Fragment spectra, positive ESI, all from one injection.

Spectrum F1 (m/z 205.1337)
	205.1333   100 (C12H17N2O+ (precursor))
	58.0658   25 (C3H8N+ (loss of C9H9NO))
	187.1078   5
	141.1021   4 (C7H13N2O+ (loss of C5H4))
	82.0656   4 (C5H8N+ (loss of C7H9NO))
	128.0707   3
	170.0809   1
	142.0861   1
	124.0757   1 (C7H10NO+ (loss of C5H7N))
Identity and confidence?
C12H17N2O+; most likely C12H16N2O as [M+H]+. No structure assigned. Estimated probability 0.89. tR 94 s. Collision energy 40.
Chance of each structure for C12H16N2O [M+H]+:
  N-Methylcytisine, CN1CC2CC(C1)c1cccc(=O)n1C2 (0.28)
  none of these (0.72)

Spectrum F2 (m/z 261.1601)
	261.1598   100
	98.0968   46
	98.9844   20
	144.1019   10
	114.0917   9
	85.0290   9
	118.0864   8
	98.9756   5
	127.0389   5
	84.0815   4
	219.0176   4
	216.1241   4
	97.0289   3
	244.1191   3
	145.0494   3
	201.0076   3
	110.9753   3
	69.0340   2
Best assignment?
Fragments with one fitting formula: 114.0917 C6H12NO+, 98.0968 C6H12N+, 97.0289 C5H5O2+, 85.0290 C4H5O2+, 84.0815 C5H10N+, 69.0340 C4H5O+. No confident formula. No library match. tR 93 s. Collision energy 40.

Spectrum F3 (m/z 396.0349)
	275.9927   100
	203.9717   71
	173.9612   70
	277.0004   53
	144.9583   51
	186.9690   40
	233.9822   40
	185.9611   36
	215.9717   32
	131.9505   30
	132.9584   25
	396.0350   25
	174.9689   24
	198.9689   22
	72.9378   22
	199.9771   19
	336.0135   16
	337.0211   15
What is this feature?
Likely inorganic or metal-containing ion. Estimated probability 0.80. tR 93 s. Collision energy 40.

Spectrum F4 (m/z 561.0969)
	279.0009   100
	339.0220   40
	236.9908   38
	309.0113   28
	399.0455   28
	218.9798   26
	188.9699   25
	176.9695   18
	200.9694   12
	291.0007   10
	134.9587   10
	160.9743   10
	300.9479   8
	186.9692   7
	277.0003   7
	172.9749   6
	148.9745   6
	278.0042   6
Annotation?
Losses from the precursor: C6H10O5 to 399.0455, C12H20O10 to 236.9908. No confident formula. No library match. tR 94 s. Collision energy 40.

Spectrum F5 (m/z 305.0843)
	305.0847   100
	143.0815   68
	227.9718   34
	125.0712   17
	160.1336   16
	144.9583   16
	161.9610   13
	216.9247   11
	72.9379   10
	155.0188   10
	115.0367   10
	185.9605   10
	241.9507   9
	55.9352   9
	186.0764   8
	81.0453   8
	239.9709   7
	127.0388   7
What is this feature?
Fragments with one fitting formula: 143.0815 C6H11N2O2+, 125.0712 C6H9N2O+, 81.0453 C4H5N2+. No confident formula. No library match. tR 95 s. Collision energy 40.

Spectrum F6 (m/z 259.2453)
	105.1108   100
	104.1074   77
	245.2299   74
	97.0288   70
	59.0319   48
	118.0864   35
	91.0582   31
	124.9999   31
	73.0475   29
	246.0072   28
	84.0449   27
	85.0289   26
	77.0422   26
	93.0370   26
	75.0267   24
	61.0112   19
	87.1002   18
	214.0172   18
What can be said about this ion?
No confident formula. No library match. The spectrum may be mixed. tR 95 s. Collision energy 40.

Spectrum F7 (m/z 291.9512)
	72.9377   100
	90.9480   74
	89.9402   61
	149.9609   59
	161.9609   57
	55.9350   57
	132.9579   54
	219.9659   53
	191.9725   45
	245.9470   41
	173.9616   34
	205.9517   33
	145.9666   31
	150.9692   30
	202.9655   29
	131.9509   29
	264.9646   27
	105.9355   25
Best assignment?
Likely inorganic or metal-containing ion. Estimated probability 0.80. tR 95 s. Collision energy 40.

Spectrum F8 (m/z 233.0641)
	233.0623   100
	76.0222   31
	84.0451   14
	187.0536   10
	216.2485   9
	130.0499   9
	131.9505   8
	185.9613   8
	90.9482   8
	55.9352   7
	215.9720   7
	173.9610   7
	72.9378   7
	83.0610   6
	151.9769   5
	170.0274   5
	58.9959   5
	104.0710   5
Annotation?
Fragments with one fitting formula: 130.0499 C5H8NO3+, 84.0451 C4H6NO+, 83.0610 C4H7N2+. No confident formula. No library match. tR 94 s. Collision energy 40.

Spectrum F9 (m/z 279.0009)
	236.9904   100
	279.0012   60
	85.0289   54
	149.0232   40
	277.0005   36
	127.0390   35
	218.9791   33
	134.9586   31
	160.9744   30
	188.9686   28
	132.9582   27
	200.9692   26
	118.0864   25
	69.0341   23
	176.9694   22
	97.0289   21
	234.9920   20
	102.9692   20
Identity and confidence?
Likely metal adduct ion. Estimated probability 0.56. The spectrum may be mixed. tR 94 s. Collision energy 40.

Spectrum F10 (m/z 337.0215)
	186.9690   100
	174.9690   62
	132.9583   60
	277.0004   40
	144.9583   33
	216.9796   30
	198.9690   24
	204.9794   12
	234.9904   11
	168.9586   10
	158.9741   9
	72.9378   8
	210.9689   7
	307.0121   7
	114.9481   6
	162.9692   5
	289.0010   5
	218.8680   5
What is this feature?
Likely inorganic or metal-containing ion. Estimated probability 0.80. tR 93 s. Collision energy 40.

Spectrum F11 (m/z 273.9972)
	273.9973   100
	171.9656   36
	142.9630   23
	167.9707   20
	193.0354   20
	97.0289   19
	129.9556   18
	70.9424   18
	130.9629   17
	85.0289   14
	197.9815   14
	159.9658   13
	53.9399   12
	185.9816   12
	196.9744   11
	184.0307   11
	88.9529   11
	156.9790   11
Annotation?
Likely inorganic or metal-containing ion. Estimated probability 0.80. tR 93 s. Collision energy 40.

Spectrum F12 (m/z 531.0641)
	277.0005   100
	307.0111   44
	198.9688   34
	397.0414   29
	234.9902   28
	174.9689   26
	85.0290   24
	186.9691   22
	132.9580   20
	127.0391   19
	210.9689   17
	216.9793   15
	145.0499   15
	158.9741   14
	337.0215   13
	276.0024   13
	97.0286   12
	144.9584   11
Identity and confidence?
Fragments with one fitting formula: 127.0391 C6H7O3+, 97.0286 C5H5O2+, 85.0290 C4H5O2+. No confident formula. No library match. tR 94 s. Collision energy 40.

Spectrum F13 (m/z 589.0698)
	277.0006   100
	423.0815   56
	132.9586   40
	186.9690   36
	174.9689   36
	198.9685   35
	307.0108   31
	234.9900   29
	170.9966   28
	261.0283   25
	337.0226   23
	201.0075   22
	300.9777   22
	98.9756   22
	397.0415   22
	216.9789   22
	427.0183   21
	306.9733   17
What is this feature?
Losses from the precursor: C6H10O5 to 427.0183. No confident formula. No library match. tR 93 s. Collision energy 40.

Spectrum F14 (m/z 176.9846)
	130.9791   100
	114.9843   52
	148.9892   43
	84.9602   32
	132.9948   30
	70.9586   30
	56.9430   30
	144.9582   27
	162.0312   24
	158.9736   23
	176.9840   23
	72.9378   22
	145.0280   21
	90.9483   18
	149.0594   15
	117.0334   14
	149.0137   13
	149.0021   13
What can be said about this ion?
Likely inorganic or metal-containing ion. Estimated probability 0.80. The spectrum may be mixed. tR 95 s. Collision energy 40.

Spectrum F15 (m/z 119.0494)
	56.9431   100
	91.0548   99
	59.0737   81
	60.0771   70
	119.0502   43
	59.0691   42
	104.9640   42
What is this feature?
Ion formula C8H7O+; adduct and structure open. This scan alone may not settle the call. The spectrum may be mixed. tR 93 s. Collision energy 40.

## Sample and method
Species: Triticum aestivum
Mass spectrometer: Thermo Q Exactive HF-X Orbitrap
Method: positive polarity, C18
Strain: Zhengmai 7698
Material: grain
Extract: 80% methanol
This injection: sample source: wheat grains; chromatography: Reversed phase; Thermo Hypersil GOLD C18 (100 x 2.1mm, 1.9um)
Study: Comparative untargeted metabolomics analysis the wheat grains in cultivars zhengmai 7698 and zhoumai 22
